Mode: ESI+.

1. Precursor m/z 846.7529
829.6755 (int. 681), 811.5320 (int. 46), 800.4999 (int. 15), 745.7698 (int. 24), 717.6364 (int. 11), 632.5952 (int. 22), 603.3171 (int. 20), 602.3636 (int. 12), 601.6530 (int. 221), 577.4274 (int. 202), 575.5341 (int. 775) = C38H71O3+, 573.4714 (int. 999), 551.6736 (int. 23), 549.5029 (int. 546), 547.4872 (int. 233), 437.2296 (int. 22), 313.2156 (int. 42) = C21H29O2+, 299.1818 (int. 12), 285.3189 (int. 19)
Tentative composition C53H100NO6+. A better scan would help confirm this. (p = 0.81). RT 34.5 min.

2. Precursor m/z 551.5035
540.2946 (int. 70), 533.7784 (int. 37), 532.7554 (int. 85), 515.0000 (int. 10), 509.7611 (int. 24), 505.4109 (int. 25), 486.0949 (int. 32), 483.8182 (int. 10), 482.8989 (int. 78), 462.9122 (int. 41), 462.0743 (int. 51), 455.0000 (int. 11), 375.2214 (int. 32), 369.8618 (int. 30), 356.8633 (int. 20), 337.1331 (int. 20), 257.1433 (int. 26), 239.1532 (int. 999) = C16H19N2+, 237.2293 (int. 35), 221.1880 (int. 167), 165.1387 (int. 29), 151.0000 (int. 10), 137.0437 (int. 132), 135.1293 (int. 29)
[M+H]+ of C36H62N4; a weak lead is Octenidine, CCCCCCCCN=c1ccn(CCCCCCCCCCn2ccc(=NCCCCCCCC)cc2)cc1 or something close to it. (p = 0.61). RT 33.2 min.
Possible structures for C36H62N4 [M+H]+ (probability): 44% Octenidine, CCCCCCCCN=c1ccn(CCCCCCCCCCn2ccc(=NCCCCCCCC)cc2)cc1 | 56% not listed

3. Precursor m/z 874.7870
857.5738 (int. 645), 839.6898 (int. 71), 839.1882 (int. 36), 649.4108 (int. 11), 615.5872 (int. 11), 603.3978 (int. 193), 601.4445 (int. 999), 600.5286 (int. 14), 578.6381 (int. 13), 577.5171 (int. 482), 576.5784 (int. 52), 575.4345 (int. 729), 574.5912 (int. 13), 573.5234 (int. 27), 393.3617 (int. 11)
Tentative composition C55H104NO6+. Much of the strong signal is not assigned to this ion. RT 34.5 min.

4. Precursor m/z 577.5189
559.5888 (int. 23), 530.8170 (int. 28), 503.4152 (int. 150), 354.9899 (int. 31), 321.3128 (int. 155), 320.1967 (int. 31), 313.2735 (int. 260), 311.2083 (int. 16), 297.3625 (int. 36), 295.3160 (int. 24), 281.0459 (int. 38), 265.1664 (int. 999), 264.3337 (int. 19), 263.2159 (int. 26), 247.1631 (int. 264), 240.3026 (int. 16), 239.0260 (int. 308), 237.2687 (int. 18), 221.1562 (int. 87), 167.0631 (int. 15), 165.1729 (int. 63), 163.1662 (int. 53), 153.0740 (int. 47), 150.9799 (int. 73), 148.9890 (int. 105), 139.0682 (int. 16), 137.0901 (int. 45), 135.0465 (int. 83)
Tentative composition C37H69O4+. Much of the strong signal is not assigned to this ion. RT 33.0 min.

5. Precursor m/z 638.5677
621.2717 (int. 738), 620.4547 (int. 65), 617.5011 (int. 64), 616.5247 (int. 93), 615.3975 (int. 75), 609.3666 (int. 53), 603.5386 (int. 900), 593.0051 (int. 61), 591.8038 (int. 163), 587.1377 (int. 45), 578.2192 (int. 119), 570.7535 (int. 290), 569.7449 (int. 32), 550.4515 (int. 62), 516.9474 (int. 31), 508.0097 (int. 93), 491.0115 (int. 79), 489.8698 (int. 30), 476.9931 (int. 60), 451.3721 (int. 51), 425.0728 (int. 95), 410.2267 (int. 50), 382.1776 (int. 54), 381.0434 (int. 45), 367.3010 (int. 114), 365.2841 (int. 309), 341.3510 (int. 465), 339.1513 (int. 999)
Tentative composition C39H76NO5+. Much of the strong signal is not assigned to this ion. RT 31.9 min.

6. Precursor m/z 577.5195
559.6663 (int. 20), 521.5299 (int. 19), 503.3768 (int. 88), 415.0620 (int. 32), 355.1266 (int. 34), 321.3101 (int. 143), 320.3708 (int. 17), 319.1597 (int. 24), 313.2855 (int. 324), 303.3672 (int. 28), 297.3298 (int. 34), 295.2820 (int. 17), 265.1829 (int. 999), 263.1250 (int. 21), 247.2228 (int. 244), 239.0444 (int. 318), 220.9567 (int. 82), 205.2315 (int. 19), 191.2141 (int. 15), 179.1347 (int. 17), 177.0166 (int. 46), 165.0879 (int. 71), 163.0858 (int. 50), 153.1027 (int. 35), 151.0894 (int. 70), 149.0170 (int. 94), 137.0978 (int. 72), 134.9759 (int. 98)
Tentative composition C37H69O4+. Much of the strong signal is not assigned to this ion. RT 34.2 min.

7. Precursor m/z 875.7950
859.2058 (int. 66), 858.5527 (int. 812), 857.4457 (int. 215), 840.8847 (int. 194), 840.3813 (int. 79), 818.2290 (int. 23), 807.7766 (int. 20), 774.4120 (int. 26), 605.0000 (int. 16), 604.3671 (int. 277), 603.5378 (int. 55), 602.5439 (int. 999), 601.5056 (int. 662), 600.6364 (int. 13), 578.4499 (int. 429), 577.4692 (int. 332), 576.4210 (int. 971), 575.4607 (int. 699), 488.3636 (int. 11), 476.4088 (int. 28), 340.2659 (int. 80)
Tentative composition C55H104NO6+. What was isolated is the M+1 isotope of that ion. RT 33.5 min.

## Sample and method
Organism: Mus musculus
Mass spectrometer: LTQ-FT Thermo Scientific
Method: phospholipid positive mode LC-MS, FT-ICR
Genotype: wild type
Treatment: fasted, normal chow diet
Material: hepatocyte lipid droplets
Data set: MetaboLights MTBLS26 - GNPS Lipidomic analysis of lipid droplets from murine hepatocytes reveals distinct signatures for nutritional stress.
